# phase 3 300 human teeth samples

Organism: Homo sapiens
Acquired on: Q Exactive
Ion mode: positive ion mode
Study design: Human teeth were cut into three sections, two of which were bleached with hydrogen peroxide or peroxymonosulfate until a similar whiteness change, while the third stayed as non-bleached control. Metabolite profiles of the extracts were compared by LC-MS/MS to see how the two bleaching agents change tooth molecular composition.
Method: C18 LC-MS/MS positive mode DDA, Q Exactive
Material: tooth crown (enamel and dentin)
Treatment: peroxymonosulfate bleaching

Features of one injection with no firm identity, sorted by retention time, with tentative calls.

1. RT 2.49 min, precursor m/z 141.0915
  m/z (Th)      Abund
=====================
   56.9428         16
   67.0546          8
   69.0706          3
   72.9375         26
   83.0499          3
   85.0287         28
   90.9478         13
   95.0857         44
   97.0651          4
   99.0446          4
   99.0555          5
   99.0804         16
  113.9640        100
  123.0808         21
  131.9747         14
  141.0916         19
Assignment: Ion C8H13O2+, likely [M+H]+ of C8H12O2; structure open.

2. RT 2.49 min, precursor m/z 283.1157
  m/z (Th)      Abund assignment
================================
   70.0655          9
   72.0811         14
   93.0700          8 C7H9+ loss of C5H11NaO6
   97.0650          9 C6H9O+ loss of C6H11NaO5
   99.0800          6 C6H11O+ loss of C6H9NaO5
  108.9183          5
  109.0651          7 C7H9O+ loss of C5H11NaO5
  115.0755         14 C6H11O2+ loss of C6H9NaO4
  121.0634          5 C6H10NaO+ loss of C6H10O5
  123.0425          6 C5H8NaO2+ loss of C7H12O4
  123.0808         20
  125.0213          7 C4H6NaO3+ loss of C8H14O3
  125.0602          6 C7H9O2+ loss of C5H11NaO4
  130.8913          5
  139.0761          9 C8H11O2+ loss of C4H9NaO4
  163.0757         13 C10H11O2+ loss of C2H9NaO4
  182.9763          6
  183.1502          9
  209.0789        100 C9H14NaO4+ loss of C3H6O2
  216.9054          6
  265.1429          7
  283.1158         38 C12H20NaO6+ precursor
Assignment: Ion C12H20NaO6+, likely [M+Na]+ of C12H20O6; structure open. This scan alone may not settle the call.

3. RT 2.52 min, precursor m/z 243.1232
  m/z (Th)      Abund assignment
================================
   55.0548         11 C4H7+ loss of C8H12O5
   57.0341         14 C3H5O+ loss of C9H14O4
   59.0495          6 C3H7O+ loss of C9H12O4
   69.0703         19 C5H9+ loss of C7H10O5
   79.0545          5 C6H7+ loss of C6H12O5
   81.0700          5 C6H9+ loss of C6H10O5
   85.0285          5 C4H5O2+ loss of C8H14O3
   86.0966          9
   95.0853          6 C7H11+ loss of C5H8O5
   97.0650        100 C6H9O+ loss of C6H10O4
   99.0443          6 C5H7O2+ loss of C7H12O3
  101.0597          8 C5H9O2+ loss of C7H10O3
  109.0651         14 C7H9O+ loss of C5H10O4
  109.1013          6 C8H13+ loss of C4H6O5
  111.0443         17 C6H7O2+ loss of C6H12O3
  113.0599         11 C6H9O2+ loss of C6H10O3
  115.0756         39 C6H11O2+ loss of C6H8O3
  121.1017          8 C9H13+ loss of C3H6O5
  123.0808         21
  125.0601         14 C7H9O2+ loss of C5H10O3
  137.0966         15 C9H13O+ loss of C3H6O4
  139.0760          6 C8H11O2+ loss of C4H8O3
  149.0962          6 C10H13O+ loss of C2H6O4
  165.0916         15 C10H13O2+ loss of C2H6O3
  167.0702         11 C9H11O3+ loss of C3H8O2
  167.1069         20 C10H15O2+ loss of C2H4O3
  179.1072          8 C11H15O2+ loss of CH2O2 + H2O
  207.1022          9 C12H15O3+ loss of 2 H2O
Assignment: Ion C12H19O5+, likely [M+H]+ of C12H18O5; structure open.
